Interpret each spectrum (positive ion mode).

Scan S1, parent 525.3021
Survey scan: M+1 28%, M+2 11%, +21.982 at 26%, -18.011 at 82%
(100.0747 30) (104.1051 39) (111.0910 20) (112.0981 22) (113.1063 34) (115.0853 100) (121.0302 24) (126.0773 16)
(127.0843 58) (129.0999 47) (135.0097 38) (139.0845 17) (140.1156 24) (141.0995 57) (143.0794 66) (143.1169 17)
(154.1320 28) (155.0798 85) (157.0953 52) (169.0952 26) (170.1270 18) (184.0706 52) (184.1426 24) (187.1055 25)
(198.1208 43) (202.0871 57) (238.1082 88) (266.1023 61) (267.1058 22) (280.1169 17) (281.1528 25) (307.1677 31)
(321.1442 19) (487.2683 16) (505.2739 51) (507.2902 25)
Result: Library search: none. No formula scored well. Precursor loses H2O to 507.2902. Low-mass fragments fit 170.1270 C8H16N3O+, 155.0798 C7H11N2O2+, 143.1169 C7H15N2O+, 115.0853 C5H11N2O+, 113.1063 C6H13N2+, 111.0910 C6H11N2+, 100.0747 C5H10NO+. Eluted at 389 s. CE 40.

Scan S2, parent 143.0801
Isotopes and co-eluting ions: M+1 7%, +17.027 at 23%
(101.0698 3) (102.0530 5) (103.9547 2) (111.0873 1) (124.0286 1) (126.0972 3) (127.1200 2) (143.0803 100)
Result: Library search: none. No formula scored well. Precursor loses C2H2O to 101.0698. Low-mass fragments fit 101.0698 C4H9N2O+. Eluted at 389 s. CE 9.

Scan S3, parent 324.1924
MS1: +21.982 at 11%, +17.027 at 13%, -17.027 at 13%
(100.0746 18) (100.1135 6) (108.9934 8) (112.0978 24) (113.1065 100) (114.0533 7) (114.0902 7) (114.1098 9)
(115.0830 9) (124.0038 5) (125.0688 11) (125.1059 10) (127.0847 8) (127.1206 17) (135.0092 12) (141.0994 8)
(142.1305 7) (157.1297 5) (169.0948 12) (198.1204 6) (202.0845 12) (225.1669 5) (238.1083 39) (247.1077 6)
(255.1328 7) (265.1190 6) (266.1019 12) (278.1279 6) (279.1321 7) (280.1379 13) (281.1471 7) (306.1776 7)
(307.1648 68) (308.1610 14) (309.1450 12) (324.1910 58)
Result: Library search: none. No formula scored well. Precursor loses NH3 to 307.1648. Low-mass fragments fit 125.1059 C7H13N2+, 114.0902 C6H12NO+, 113.1065 C6H13N2+, 100.0746 C5H10NO+. Eluted at 392 s. CE 23.

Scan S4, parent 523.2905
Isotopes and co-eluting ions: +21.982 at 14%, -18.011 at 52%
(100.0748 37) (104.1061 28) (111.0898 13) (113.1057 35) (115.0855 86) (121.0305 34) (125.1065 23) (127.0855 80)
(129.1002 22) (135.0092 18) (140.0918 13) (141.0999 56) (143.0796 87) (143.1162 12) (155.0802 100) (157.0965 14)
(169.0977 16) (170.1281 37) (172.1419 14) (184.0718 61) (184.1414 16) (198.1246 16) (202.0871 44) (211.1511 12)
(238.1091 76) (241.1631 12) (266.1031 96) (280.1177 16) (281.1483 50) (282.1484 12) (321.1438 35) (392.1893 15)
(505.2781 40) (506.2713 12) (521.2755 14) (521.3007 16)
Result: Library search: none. No formula scored well. Low-mass fragments fit 155.0802 C7H11N2O2+, 140.0918 C5H10N5+, 127.0855 C6H11N2O+, 125.1065 C7H13N2+, 115.0855 C5H11N2O+, 104.1061 C5H14NO+, 100.0748 C5H10NO+. Possible markers: 104.1061 (choline). Eluted at 392 s. CE 39.4.

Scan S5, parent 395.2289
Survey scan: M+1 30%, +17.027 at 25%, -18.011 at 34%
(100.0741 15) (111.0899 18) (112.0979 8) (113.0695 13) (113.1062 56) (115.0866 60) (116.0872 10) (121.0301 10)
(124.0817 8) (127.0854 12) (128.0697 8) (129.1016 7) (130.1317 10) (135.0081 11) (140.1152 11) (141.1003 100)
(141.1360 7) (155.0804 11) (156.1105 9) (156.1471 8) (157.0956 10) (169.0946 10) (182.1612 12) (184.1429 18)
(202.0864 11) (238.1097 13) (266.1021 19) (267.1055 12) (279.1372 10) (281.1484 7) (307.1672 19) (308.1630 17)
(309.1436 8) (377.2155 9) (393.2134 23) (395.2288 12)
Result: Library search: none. No formula scored well. Low-mass fragments fit 157.0956 C7H13N2O2+, 155.0804 C7H11N2O2+, 129.1016 C6H13N2O+, 128.0697 C6H10NO2+, 127.0854 C6H11N2O+, 113.1062 C6H13N2+, 113.0695 C5H9N2O+. Eluted at 393 s. CE 29.

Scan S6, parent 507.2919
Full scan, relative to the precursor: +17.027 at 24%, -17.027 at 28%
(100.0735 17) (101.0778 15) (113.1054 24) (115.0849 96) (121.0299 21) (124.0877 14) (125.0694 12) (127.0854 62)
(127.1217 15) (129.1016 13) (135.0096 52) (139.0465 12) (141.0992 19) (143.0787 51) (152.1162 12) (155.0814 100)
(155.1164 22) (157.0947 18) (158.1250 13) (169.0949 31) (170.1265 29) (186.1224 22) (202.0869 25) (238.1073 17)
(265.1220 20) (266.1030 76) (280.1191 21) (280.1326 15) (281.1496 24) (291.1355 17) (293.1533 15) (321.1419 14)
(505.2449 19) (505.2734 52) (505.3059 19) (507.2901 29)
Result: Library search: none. No formula scored well. Low-mass fragments fit 155.1164 C8H15N2O+, 129.1016 C6H13N2O+, 127.1217 C7H15N2+, 127.0854 C6H11N2O+, 125.0694 C6H9N2O+. Eluted at 393 s. CE 38.

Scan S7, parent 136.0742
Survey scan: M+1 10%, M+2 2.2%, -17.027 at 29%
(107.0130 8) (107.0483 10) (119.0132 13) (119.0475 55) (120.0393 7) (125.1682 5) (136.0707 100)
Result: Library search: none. No formula scored well. Precursor loses NH3 to 119.0475. Low-mass fragments fit 107.0483 C7H7O+. Eluted at 399 s. CE 8.

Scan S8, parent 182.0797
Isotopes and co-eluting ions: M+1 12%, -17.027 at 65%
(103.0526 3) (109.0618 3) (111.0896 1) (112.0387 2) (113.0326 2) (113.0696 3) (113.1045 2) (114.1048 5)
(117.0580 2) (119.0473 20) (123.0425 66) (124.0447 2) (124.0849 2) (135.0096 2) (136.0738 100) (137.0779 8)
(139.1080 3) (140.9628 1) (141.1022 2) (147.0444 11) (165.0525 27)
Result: Likely Tyrosine, NC(Cc1ccc(O)cc1)C(=O)O (C9H11NO3, [M+H]+). Likely class: Carboxylic acids and derivatives. A better scan would help confirm this. Eluted at 399 s. CE 12.1.
Structure candidates for C9H11NO3 [M+H]+, most likely first: Tyrosine, NC(Cc1ccc(O)cc1)C(=O)O (0.88); something else (0.12)
Fragment ions: 119.0473 = C8H7O+ (CH5NO2 lost); 123.0425 = C7H7O2+ (C2H5NO lost); 136.0738 = C8H10NO+ tyrosine immonium; 165.0525 = C9H9O3+ (NH3 lost)

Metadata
Sample origin: Homo sapiens
Acquired on: Agilent 6550 QTOF
Sample: method: HILIC positive mode; material: follicular fluid; sample source: Follicular fluid; fertility status: Control
Project: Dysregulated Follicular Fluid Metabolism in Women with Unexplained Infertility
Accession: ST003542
